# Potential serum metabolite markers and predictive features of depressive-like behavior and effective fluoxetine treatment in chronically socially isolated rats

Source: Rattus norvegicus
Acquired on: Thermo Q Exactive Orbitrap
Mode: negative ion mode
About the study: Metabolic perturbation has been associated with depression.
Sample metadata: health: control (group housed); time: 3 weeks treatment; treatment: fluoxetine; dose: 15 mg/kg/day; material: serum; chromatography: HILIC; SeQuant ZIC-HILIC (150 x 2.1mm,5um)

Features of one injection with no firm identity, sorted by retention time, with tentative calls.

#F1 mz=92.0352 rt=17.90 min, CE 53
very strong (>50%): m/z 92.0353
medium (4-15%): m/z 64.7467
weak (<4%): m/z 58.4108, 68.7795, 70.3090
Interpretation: Best ion formula, uncertain: C2H6NO3-. This scan alone may not settle the call.

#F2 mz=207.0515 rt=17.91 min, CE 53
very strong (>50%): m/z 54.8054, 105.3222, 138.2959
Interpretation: Best ion formula, uncertain: C7H11O7-. This scan alone may not settle the call. Some main peaks are unassigned, so the spectrum may be mixed.

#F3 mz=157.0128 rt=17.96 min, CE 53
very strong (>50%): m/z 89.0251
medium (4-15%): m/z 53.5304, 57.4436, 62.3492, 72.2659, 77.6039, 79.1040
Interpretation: Best ion formula, uncertain: C5H2N4NaO-. Another ion of the same compound would help confirm this. Some main peaks are unassigned, so the spectrum may be mixed.

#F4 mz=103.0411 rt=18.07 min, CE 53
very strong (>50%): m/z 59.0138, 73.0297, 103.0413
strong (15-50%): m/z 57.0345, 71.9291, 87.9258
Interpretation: No formula scored well. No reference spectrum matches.

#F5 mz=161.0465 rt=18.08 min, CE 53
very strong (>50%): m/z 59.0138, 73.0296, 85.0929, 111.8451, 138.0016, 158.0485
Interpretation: Best ion formula, uncertain: C7H5N4O-. Another ion of the same compound would help confirm this. Some main peaks are unassigned, so the spectrum may be mixed.

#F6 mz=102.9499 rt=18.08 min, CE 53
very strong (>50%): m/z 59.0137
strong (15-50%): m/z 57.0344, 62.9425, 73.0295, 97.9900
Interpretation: No formula scored well. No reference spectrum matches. The spectrum may be mixed.

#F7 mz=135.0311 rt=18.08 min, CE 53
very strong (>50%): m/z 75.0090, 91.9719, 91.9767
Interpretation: Best ion formula, uncertain: C5H3N4O-. This scan alone may not settle the call. The spectrum may be mixed.

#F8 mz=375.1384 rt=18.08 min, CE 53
very strong (>50%): m/z 187.1094 [C8H15N2O3-]
strong (15-50%): m/z 87.9771, 329.1351 [C12H22N2NaO7- loss of CH2O2], 355.0698
Interpretation: Best ion formula, uncertain: C13H24N2NaO9-. Another ion of the same compound would help confirm this. Estimated probability 0.72.

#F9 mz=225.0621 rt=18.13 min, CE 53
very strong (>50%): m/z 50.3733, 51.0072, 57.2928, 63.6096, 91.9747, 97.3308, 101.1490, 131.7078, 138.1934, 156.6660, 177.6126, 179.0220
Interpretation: Best ion formula, uncertain: C8H9N4O4-. Another ion of the same compound would help confirm this. Some main peaks are unassigned, so the spectrum may be mixed.

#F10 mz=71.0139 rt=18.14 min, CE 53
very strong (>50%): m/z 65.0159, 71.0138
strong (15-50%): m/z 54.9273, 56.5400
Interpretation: Best ion formula, uncertain: C3H3O2-. Another ion of the same compound would help confirm this.

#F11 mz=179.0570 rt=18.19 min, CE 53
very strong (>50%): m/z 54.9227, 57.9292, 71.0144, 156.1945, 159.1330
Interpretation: Best ion formula, uncertain: C7H7N4O2-. This scan alone may not settle the call. Some main peaks are unassigned, so the spectrum may be mixed.

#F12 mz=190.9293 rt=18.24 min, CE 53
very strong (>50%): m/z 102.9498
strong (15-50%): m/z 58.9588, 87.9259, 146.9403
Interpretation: Likely inorganic or metal-containing ion. Estimated probability 0.80.

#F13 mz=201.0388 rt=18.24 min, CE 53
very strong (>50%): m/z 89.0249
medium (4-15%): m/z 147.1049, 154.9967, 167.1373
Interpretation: Best ion formula, uncertain: C7H6N4NaO2-. Another ion of the same compound would help confirm this. Estimated probability 0.77.

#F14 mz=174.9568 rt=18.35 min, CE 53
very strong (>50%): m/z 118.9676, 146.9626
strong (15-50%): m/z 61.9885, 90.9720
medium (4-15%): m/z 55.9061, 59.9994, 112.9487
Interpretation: Likely inorganic or metal-containing ion. This scan alone may not settle the call. Estimated probability 0.78.

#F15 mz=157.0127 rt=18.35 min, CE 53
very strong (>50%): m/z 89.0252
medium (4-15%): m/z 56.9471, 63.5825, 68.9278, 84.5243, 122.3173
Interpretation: Best ion formula, uncertain: C5H2N4NaO-. Another ion of the same compound would help confirm this. Some main peaks are unassigned, so the spectrum may be mixed.

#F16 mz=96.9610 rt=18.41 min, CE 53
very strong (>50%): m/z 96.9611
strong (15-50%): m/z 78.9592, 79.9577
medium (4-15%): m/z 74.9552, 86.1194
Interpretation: Likely inorganic or metal-containing ion. Estimated probability 0.65.

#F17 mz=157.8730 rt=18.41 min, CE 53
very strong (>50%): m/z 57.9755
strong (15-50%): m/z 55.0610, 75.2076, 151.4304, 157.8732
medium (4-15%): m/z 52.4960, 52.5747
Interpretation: Likely inorganic or metal-containing ion. This scan alone may not settle the call. Estimated probability 0.78.

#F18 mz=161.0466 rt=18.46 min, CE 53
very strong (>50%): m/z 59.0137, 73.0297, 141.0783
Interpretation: Best ion formula, uncertain: C7H5N4O-. The spectrum may be mixed.

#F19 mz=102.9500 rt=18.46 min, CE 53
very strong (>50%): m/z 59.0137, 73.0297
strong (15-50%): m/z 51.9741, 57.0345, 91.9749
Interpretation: No formula scored well. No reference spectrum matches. The spectrum may be mixed.

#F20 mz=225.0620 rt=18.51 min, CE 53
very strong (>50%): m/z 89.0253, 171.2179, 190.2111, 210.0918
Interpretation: Best ion formula, uncertain: C8H9N4O4-. Another ion of the same compound would help confirm this. Some main peaks are unassigned, so the spectrum may be mixed.

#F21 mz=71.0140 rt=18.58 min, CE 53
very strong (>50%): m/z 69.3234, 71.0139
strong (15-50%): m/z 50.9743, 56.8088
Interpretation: Best ion formula, uncertain: C3H3O2-. Another ion of the same compound would help confirm this. Some main peaks are unassigned, so the spectrum may be mixed.

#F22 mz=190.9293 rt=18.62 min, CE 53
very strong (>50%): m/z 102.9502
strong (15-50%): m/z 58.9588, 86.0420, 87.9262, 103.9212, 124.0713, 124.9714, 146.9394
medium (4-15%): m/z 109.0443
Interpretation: Likely inorganic or metal-containing ion. Estimated probability 0.80.

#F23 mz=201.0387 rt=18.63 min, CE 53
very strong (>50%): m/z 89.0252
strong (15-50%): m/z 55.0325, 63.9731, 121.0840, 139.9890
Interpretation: Best ion formula, uncertain: C7H6N4NaO2-. Another ion of the same compound would help confirm this. Estimated probability 0.82.

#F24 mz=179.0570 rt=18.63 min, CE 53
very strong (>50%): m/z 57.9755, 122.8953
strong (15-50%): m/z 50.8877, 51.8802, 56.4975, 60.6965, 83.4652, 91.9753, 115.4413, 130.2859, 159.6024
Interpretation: Best ion formula, uncertain: C7H7N4O2-. This scan alone may not settle the call. Some main peaks are unassigned, so the spectrum may be mixed. The spectrum may be mixed.

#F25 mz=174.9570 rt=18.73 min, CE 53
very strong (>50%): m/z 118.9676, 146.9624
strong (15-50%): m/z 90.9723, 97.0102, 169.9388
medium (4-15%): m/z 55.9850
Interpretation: Reads as calcium adduct ion (CaC3H3O6-). Estimated probability 0.89.

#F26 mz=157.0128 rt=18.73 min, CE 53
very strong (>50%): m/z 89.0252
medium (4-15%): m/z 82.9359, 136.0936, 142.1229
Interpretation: Best ion formula, uncertain: C5H2N4NaO-. Another ion of the same compound would help confirm this. Some main peaks are unassigned, so the spectrum may be mixed.

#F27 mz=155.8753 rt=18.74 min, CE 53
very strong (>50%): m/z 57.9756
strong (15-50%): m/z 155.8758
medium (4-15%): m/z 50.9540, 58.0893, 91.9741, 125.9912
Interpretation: Likely inorganic or metal-containing ion. Estimated probability 0.65.

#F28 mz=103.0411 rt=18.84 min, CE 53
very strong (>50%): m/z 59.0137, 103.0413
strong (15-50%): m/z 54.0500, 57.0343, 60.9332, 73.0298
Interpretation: Losses from the precursor: CH2O to 73.0298. No formula scored well. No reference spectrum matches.

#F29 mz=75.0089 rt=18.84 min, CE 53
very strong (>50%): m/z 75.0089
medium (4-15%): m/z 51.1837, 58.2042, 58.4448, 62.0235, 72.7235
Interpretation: The ion is C2H3O3-. This scan alone may not settle the call.
